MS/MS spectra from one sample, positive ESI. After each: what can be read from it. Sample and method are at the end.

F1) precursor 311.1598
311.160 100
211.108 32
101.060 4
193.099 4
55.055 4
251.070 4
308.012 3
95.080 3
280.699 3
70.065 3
Small ions: 101.060 C5H9O2+, 70.065 C4H8N+, 55.055 C4H7+. Ranked ion formulas (unconfirmed): C15H23N2O5+ 0.27. Observed at 2.3 min.

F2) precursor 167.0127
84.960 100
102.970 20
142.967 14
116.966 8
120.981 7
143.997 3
Likely calcium adduct ion: CaC5H7N2O2+. (p = 0.86). Observed at 2.0 min.

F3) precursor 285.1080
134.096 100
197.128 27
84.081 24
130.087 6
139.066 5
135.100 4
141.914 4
Ranked ion formulas (unconfirmed): C12H17N2O6+ 0.78. The first would be C12H16N2O6 as [M+H]+. If C12H17N2O6+: assigned ions: 197.128 C10H17N2O2+, 134.096 C9H12N+, 130.087 C6H12NO2+, 84.081 C5H10N+. Observed at 1.9 min.

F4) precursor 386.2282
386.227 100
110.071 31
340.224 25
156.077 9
Tentative composition C18H32N3O6+. (p = 0.62). Observed at 1.6 min.
Peak assignments: 110.071 C5H8N3+ | 156.077 C6H10N3O2+ | 340.224 C17H30N3O4+ loss of CH2O2 | 386.227 C18H32N3O6+ precursor

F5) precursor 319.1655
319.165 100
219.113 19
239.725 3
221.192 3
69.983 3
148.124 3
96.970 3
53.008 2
Tentative composition C17H23N2O4+. A better scan would help confirm this. (p = 0.70). Observed at 2.2 min.
Peak assignments: 148.124 C11H16+• | 219.113 C12H15N2O2+ | 319.165 C17H23N2O4+ precursor

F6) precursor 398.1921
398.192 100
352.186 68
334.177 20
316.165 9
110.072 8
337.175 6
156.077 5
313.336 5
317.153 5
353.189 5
Tentative composition C18H28N3O7+. (p = 0.64). Observed at 2.2 min.
Peak assignments: 110.072 C5H8N3+ | 156.077 C6H10N3O2+ | 316.165 C17H22N3O3+ loss of CH6O4 | 334.177 C17H24N3O4+ loss of CH2O2 + H2O | 337.175 C17H25N2O5+ loss of CH3NO2 | 352.186 C17H26N3O5+ loss of CH2O2 | 398.192 C18H28N3O7+ precursor

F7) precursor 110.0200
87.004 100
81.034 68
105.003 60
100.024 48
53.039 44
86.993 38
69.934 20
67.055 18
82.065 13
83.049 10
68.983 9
Likely magnesium adduct ion: MgC2H4N3O+. A better scan would help confirm this. (p = 0.90). Observed at 1.7 min.

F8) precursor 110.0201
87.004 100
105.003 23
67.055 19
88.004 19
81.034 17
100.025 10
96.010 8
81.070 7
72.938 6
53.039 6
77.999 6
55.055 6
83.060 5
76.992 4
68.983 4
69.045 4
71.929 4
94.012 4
Likely magnesium adduct ion: MgC2H4N3O+. A better scan would help confirm this. (p = 0.90). Observed at 2.2 min.

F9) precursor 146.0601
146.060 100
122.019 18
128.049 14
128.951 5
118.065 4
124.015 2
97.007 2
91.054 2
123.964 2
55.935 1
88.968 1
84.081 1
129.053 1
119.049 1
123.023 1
Ion formula C9H8NO+; adduct and structure open. Observed at 2.3 min.

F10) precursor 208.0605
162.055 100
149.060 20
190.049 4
Likely formula C10H9NO4 ([M+H]+, ion C10H10NO4+). (p = 0.90). Observed at 2.0 min.
Peak assignments: 149.060 C9H9O2+ loss of CHNO2 | 162.055 C9H8NO2+ loss of CH2O2

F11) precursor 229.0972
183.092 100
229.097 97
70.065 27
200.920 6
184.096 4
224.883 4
Likely formula C13H12N2O2 ([M+H]+, ion C13H13N2O2+). (p = 0.90). Observed at 2.3 min.
Peak assignments: 70.065 C4H8N+ | 183.092 C12H11N2+ loss of CH2O2 | 229.097 C13H13N2O2+ precursor

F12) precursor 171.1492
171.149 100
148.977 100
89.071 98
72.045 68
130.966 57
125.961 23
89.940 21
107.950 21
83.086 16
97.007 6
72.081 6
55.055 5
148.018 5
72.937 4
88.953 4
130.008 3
Tentative composition C9H19N2O+. Observed at 2.1 min.

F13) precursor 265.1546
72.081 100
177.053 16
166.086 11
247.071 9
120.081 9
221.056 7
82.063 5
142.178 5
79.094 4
[M+H]+ of C14H20N2O3; a weak lead is Valylphenylalanine, CC(C)C(N)C(=O)NC(Cc1ccccc1)C(=O)O or something close to it. (p = 0.51). Observed at 1.9 min.
Peak assignments: 72.081 C4H10N+ | 120.081 C8H10N+ | 166.086 C9H12NO2+ loss of C5H9NO
Structure candidates for C14H20N2O3 [M+H]+, most likely first: Valylphenylalanine, CC(C)C(N)C(=O)NC(Cc1ccccc1)C(=O)O (0.51) | not listed (0.49)

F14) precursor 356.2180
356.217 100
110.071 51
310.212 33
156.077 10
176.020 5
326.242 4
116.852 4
Tentative composition C17H30N3O5+. A better scan would help confirm this. (p = 0.86). Observed at 2.0 min.
Peak assignments: 110.071 C5H8N3+ | 156.077 C6H10N3O2+ | 310.212 C16H28N3O3+ loss of CH2O2 | 356.217 C17H30N3O5+ precursor

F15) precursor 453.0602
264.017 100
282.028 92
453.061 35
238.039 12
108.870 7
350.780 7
Ranked ion formulas (unconfirmed): C18H17N2O10S+ 0.19. Observed at 1.6 min.

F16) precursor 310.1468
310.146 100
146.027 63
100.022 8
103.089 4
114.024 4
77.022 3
Tentative composition C16H24NO3S+. A better scan would help confirm this. (p = 0.76). Observed at 1.9 min.
Peak assignments: 77.022 C2H5O3+ | 100.022 C4H6NS+ | 146.027 C5H8NO2S+ | 310.146 C16H24NO3S+ precursor

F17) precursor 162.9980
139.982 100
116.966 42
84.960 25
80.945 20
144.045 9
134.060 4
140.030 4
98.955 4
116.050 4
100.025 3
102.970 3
Reads as inorganic or metal-containing ion. (p = 0.80). Observed at 2.1 min.

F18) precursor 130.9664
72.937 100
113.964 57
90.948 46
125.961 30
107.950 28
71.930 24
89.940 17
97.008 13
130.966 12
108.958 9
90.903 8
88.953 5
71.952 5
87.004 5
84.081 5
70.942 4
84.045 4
Reads as inorganic or metal-containing ion. (p = 0.80). Observed at 1.9 min.

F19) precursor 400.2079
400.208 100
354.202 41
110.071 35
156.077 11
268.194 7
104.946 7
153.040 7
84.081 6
Likely formula C18H29N3O7 ([M+H]+, ion C18H30N3O7+). A better scan would help confirm this. (p = 0.72). Observed at 1.9 min.
Peak assignments: 84.081 C5H10N+ | 110.071 C5H8N3+ | 153.040 C4H9O6+ | 156.077 C6H10N3O2+ | 354.202 C17H28N3O5+ loss of CH2O2 | 400.208 C18H30N3O7+ precursor
Structure candidates for C18H29N3O7 [M+H]+, most likely first: O=C(CCCCCCCC(=O)OCC(O)CO)NC(Cc1cnc[nH]1)C(=O)O (in silico) (0.09) | CCC(CO)(CO)COC(=O)CCCCC(=O)NC(Cc1cnc[nH]1)C(=O)O (in silico) (0.03) | not listed (0.88)

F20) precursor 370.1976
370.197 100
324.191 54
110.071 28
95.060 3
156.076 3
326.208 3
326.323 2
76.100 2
Likely formula C17H27N3O6 ([M+H]+, ion C17H28N3O6+). (p = 0.88). Observed at 2.1 min.
Peak assignments: 95.060 C5H7N2+ | 110.071 C5H8N3+ | 156.076 C6H10N3O2+ | 324.191 C16H26N3O4+ loss of CH2O2 | 326.208 C16H28N3O4+ loss of CO2 | 370.197 C17H28N3O6+ precursor
Structure candidates for C17H27N3O6 [M+H]+, most likely first: O=C(O)CCCCCCCCC(O)C(=O)NC(Cc1cnc[nH]1)C(=O)O (in silico) (0.09) | O=C(O)CCCCCCCC(O)CC(=O)NC(Cc1cnc[nH]1)C(=O)O (in silico) (0.05) | not listed (0.86)

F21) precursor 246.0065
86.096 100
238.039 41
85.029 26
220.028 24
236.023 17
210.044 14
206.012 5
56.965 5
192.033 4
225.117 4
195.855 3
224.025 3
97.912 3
Small ions: 85.029 C4H5O2+. Observed at 1.6 min.

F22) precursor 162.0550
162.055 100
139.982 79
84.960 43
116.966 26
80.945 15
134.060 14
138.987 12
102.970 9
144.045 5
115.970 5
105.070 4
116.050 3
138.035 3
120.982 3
Tentative composition C9H8NO2+. May be an in-source fragment. Some main peaks are unassigned, so the spectrum may be mixed. Observed at 2.1 min.

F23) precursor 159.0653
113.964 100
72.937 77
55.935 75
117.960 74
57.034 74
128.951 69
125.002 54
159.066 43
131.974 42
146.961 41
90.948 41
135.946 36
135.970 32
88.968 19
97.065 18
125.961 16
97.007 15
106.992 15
Tentative composition C7H11O4+. A better scan would help confirm this. Some main peaks are unassigned, so the spectrum may be mixed. Observed at 2.1 min.

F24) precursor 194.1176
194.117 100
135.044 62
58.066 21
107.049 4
Likely formula C11H16NO2 ([M]+, ion C11H16NO2+). (p = 0.88). Observed at 2.1 min.
Peak assignments: 58.066 C3H8N+ | 107.049 C7H7O+ loss of C4H9NO | 135.044 C8H7O2+ loss of C3H9N | 194.117 C11H16NO2+ precursor
Structure candidates for C11H16NO2 [M]+, most likely first: (4-carboxyphenyl)methyl-trimethylazanium, C[N+](C)(C)Cc1ccc(C(=O)O)cc1 (0.50) | (3-carboxyphenyl)methyl-trimethylazanium, C[N+](C)(C)Cc1cccc(C(=O)O)c1 (0.06) | not listed (0.44)

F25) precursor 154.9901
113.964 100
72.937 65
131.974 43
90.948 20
Reads as inorganic or metal-containing ion. (p = 0.80). Observed at 1.8 min.

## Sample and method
Species: Mus musculus
MS platform: Q Exactive
Sample metadata: sleep: sleep deprivation; treatment: BBS (control); strain: C57BL/6N; material: stool; extract: methanol-water (1:1); latitude and longitude as deposited: 42.06 N, 87.67 W; method: C18 reverse phase, positive mode, Q Exactive; time: necropsy
Project: ONR Primary - Stool
